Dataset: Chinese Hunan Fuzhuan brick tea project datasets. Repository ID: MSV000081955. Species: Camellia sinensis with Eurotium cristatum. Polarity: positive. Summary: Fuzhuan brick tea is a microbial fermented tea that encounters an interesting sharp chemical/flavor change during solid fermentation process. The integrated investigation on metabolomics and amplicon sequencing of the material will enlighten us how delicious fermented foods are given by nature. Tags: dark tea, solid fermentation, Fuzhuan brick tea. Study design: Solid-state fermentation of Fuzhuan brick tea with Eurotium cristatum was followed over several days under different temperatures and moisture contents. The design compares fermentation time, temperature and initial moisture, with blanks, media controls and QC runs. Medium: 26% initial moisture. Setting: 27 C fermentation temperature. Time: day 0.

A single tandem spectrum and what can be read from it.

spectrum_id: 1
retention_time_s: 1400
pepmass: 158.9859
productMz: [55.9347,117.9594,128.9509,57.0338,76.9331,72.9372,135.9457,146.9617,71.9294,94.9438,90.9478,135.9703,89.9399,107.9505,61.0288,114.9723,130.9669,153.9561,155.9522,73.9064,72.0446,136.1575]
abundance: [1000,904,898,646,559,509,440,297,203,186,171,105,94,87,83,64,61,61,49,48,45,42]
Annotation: Reads as inorganic or metal-containing ion. Estimated probability 0.80.
